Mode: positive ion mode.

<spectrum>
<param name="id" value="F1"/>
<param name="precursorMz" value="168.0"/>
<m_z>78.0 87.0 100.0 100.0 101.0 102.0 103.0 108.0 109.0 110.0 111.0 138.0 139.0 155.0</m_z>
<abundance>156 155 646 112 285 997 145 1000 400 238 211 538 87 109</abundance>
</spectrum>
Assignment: Likely calcium adduct ion: CaC5H8N2O2+. Elutes at 102 s.

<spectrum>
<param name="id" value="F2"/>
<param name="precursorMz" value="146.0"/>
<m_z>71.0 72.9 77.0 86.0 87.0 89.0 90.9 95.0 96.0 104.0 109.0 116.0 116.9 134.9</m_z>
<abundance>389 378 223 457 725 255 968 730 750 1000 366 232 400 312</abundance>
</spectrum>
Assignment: Likely inorganic or metal-containing ion. This scan alone may not settle the call. Elutes at 109 s.

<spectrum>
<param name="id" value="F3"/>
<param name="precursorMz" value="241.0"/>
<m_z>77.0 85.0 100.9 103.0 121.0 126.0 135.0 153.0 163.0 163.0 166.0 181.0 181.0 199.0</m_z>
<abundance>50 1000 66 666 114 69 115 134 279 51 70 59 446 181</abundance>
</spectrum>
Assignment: Likely inorganic or metal-containing ion. Elutes at 99 s.

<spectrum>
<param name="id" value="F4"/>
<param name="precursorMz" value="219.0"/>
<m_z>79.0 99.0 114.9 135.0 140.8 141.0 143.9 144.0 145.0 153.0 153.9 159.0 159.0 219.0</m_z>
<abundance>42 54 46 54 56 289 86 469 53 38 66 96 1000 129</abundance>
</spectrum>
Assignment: Likely inorganic or metal-containing ion. This scan alone may not settle the call. Elutes at 126 s.

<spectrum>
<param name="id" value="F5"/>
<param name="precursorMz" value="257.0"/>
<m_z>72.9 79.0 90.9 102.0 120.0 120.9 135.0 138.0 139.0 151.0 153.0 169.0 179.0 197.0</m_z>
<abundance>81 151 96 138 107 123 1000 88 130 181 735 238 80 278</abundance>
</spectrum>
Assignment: Likely inorganic or metal-containing ion. Elutes at 135 s.

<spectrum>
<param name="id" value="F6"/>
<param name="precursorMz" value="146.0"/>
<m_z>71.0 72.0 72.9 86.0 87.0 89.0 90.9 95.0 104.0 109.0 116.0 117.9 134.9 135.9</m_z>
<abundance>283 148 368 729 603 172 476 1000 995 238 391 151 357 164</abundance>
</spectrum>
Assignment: Likely inorganic or metal-containing ion. This scan alone may not settle the call. Elutes at 92 s.

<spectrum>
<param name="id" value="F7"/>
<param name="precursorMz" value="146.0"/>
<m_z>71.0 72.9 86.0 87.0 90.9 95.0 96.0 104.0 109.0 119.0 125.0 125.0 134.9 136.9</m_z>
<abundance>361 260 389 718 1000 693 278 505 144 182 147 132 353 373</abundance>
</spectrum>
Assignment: Likely inorganic or metal-containing ion. This scan alone may not settle the call. Elutes at 167 s.

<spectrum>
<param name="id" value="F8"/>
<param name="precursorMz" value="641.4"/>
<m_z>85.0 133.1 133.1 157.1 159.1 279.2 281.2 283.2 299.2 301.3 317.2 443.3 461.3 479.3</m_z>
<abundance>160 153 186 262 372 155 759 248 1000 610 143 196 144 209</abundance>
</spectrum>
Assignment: Ion formula probably C33H53O12+. Elutes at 156 s.

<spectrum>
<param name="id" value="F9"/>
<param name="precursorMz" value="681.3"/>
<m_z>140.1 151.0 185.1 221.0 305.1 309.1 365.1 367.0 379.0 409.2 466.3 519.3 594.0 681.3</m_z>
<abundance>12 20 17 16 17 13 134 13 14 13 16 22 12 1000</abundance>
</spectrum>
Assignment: Ion formula probably C33H54NaO13+. Elutes at 156 s.

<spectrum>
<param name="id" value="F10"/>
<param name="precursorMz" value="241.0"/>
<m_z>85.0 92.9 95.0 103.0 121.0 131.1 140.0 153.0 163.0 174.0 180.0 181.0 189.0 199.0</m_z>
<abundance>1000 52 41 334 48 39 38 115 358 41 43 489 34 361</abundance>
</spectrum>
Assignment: Likely inorganic or metal-containing ion. Elutes at 133 s.

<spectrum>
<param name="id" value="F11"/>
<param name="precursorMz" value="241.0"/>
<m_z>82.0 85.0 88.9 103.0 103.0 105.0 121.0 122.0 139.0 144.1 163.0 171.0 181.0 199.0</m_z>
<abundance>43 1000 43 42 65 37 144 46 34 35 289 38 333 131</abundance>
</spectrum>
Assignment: Likely inorganic or metal-containing ion. Elutes at 116 s.

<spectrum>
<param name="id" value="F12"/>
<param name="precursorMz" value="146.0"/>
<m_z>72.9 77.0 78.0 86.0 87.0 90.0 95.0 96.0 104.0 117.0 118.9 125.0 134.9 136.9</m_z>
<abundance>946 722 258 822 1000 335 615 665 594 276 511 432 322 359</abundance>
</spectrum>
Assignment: Likely inorganic or metal-containing ion. This scan alone may not settle the call. Elutes at 152 s.

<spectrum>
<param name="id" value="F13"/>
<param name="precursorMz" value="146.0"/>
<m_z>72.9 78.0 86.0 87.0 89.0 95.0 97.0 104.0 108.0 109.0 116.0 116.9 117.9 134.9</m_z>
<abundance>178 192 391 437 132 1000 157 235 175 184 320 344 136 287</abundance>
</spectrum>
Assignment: Likely inorganic or metal-containing ion. This scan alone may not settle the call. Elutes at 182 s.

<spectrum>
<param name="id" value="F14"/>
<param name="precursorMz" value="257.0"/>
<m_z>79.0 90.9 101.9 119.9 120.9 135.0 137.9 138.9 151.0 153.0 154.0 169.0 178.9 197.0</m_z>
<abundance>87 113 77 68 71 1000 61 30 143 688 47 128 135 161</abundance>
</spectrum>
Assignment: Likely inorganic or metal-containing ion. Elutes at 98 s.

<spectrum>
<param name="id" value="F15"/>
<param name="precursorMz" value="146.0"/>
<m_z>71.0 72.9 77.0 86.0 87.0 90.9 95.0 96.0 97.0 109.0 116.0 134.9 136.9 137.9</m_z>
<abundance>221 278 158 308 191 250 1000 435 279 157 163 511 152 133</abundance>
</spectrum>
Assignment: Likely inorganic or metal-containing ion. This scan alone may not settle the call. Elutes at 153 s.

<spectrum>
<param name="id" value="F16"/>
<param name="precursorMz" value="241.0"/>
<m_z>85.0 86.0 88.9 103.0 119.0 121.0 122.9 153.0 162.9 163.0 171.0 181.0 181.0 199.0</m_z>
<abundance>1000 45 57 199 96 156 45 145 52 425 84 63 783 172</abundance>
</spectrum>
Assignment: Likely inorganic or metal-containing ion. Elutes at 138 s.

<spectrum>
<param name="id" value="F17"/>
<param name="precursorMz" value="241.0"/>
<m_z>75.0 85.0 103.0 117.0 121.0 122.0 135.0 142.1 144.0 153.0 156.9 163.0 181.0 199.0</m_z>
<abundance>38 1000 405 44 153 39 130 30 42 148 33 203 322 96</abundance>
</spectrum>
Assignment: Likely inorganic or metal-containing ion. Elutes at 135 s.

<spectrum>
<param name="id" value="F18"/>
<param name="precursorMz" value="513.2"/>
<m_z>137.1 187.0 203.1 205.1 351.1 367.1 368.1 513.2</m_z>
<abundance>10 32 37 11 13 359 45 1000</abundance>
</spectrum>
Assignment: Tentatively Teucardoside, CC1=CC(=O)C2(OC3OC(C)C(O)C(O)C3O)C=COC(OC3OC(CO)C(O)C(O)C3O)C12 or a related isomer (C21H30O13, [M+Na]+). Elutes at 113 s.
Ranked candidates for C21H30O13 [M+Na]+: 0.36 Teucardoside, CC1=CC(=O)C2(OC3OC(C)C(O)C(O)C3O)C=COC(OC3OC(CO)C(O)C(O)C3O)C12; 0.64 not listed

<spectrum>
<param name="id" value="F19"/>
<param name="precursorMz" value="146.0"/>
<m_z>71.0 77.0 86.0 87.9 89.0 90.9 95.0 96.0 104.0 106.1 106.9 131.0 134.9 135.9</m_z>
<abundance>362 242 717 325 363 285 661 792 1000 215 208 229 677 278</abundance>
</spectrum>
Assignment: Likely inorganic or metal-containing ion. This scan alone may not settle the call. Elutes at 169 s.

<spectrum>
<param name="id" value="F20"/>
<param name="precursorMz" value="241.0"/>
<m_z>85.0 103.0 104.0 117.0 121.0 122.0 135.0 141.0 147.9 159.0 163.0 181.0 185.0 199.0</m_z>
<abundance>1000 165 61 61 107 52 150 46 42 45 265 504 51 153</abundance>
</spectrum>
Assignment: Likely inorganic or metal-containing ion. Elutes at 100 s.

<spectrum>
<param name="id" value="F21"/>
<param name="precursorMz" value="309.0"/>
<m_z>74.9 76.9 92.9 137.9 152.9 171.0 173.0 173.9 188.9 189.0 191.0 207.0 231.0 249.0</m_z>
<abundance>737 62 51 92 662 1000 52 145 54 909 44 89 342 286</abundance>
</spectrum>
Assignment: Likely inorganic or metal-containing ion. Elutes at 180 s.

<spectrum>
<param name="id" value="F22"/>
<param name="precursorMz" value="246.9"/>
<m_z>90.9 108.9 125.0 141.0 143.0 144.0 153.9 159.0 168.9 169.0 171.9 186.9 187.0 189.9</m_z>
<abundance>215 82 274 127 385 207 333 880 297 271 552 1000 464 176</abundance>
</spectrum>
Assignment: Likely inorganic or metal-containing ion. This scan alone may not settle the call. Elutes at 144 s.

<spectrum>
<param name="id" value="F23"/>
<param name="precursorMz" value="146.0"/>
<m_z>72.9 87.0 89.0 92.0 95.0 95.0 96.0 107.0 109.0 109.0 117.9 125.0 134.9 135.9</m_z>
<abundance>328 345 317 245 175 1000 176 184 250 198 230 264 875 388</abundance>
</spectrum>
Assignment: Likely inorganic or metal-containing ion. This scan alone may not settle the call. Elutes at 139 s.

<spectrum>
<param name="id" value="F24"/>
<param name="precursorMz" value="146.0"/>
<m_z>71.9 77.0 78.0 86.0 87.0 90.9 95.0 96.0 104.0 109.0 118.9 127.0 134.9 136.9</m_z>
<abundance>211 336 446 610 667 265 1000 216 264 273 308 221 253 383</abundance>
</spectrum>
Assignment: Likely inorganic or metal-containing ion. This scan alone may not settle the call. Elutes at 123 s.

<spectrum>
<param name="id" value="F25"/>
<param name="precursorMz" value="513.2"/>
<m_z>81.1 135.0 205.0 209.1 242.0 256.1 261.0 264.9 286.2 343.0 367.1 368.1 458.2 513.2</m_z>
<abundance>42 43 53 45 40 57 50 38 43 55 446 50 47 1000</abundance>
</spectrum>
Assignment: Tentatively Teucardoside, CC1=CC(=O)C2(OC3OC(C)C(O)C(O)C3O)C=COC(OC3OC(CO)C(O)C(O)C3O)C12 or a related isomer (C21H30O13, [M+Na]+). This scan alone may not settle the call. Elutes at 117 s.
Ranked candidates for C21H30O13 [M+Na]+: 0.30 Teucardoside, CC1=CC(=O)C2(OC3OC(C)C(O)C(O)C3O)C=COC(OC3OC(CO)C(O)C(O)C3O)C12; 0.70 not listed

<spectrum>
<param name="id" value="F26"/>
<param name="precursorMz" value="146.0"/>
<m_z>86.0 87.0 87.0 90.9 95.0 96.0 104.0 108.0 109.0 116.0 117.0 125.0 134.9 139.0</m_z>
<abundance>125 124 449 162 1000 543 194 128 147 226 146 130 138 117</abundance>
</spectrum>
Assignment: Likely inorganic or metal-containing ion. This scan alone may not settle the call. Elutes at 92 s.

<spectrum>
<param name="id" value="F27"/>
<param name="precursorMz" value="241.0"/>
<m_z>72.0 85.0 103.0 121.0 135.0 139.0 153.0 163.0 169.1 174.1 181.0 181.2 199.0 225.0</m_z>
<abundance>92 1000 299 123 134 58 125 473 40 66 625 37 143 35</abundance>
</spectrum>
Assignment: Likely inorganic or metal-containing ion. Elutes at 142 s.

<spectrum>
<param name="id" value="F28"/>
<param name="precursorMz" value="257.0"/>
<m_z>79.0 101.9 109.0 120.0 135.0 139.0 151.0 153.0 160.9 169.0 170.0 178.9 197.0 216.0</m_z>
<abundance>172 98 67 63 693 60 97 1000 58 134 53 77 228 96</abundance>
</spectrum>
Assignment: Likely inorganic or metal-containing ion. This scan alone may not settle the call. Elutes at 149 s.

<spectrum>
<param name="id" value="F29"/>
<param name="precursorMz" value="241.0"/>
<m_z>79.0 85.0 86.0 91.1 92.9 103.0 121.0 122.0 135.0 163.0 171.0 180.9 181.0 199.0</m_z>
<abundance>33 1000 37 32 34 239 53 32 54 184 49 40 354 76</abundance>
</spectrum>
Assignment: Likely inorganic or metal-containing ion. Elutes at 144 s.

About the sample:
Instrument: Maxis II HD Bruker q-TOF
This injection: run type: standard
Dataset: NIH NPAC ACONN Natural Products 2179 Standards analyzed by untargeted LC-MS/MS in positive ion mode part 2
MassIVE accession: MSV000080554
